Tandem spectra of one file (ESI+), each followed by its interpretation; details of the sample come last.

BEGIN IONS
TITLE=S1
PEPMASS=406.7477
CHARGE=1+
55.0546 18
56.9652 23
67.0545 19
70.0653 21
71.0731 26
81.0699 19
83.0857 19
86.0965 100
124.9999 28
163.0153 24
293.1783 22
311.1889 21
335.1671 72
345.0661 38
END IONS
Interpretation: Small ions: 86.0965 C5H12N+, 83.0857 C6H11+, 81.0699 C6H9+, 70.0653 C4H8N+, 67.0545 C5H7+, 55.0546 C4H7+. Often a marker: 70.0653 (proline immonium); isomers are possible. Eluted at 357 s.

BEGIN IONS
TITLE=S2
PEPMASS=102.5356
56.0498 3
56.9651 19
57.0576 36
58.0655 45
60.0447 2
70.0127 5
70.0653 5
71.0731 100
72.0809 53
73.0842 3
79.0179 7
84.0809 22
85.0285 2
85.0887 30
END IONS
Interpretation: No annotation. Eluted at 363 s.

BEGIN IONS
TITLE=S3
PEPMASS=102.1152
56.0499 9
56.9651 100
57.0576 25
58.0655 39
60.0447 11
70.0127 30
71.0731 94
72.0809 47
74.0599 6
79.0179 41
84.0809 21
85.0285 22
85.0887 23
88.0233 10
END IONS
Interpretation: Mass differences fit NH3 to 85.0887, CH5N to 71.0731, C2H7N to 57.0576. Small ions: 72.0809 C4H10N+, 58.0655 C3H8N+. Eluted at 370 s.

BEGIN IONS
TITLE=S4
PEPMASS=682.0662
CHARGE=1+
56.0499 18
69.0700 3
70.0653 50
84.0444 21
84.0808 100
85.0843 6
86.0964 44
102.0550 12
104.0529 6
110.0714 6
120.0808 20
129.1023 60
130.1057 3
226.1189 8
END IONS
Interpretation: Small ions: 129.1023 C6H13N2O+, 120.0808 C8H10N+, 110.0714 C5H8N3+, 102.0550 C4H8NO2+, 86.0964 C5H12N+, 84.0808 C5H10N+, 84.0444 C4H6NO+, 70.0653 C4H8N+, 56.0499 C3H6N+. Often a marker: 120.0808 (phenylalanine immonium), 86.0964 (leucine or isoleucine immonium), 84.0808 (lysine or pipecolate immonium); isomers are possible. Eluted at 374 s.

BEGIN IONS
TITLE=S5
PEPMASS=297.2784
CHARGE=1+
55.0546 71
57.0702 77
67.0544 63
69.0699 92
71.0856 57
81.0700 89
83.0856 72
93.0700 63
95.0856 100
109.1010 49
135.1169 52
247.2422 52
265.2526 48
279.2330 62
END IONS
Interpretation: Mass differences fit CH4O to 265.2526. Small ions: 109.1010 C8H13+, 95.0856 C7H11+, 93.0700 C7H9+, 83.0856 C6H11+, 81.0700 C6H9+, 71.0856 C5H11+, 69.0699 C5H9+, 67.0544 C5H7+, 57.0702 C4H9+, 55.0546 C4H7+. Eluted at 373 s.

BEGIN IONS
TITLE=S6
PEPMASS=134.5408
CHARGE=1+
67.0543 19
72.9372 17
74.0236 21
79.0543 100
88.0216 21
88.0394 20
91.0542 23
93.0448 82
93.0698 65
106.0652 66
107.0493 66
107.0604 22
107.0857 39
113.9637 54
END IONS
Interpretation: Unassigned. Eluted at 350 s.

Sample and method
Species: Mus musculus
Acquired on: Q Exactive
Run details: health: Chagas disease; material: large intestine tissue; method: reverse phase C8, positive ESI, Q Exactive Plus, ddMS2; time: 12 days post infection; treatment: Trypanosoma cruzi infection; setting: 2.5 cm from anus
Project: Mice GIMap Large-Intestine Positive
Accession: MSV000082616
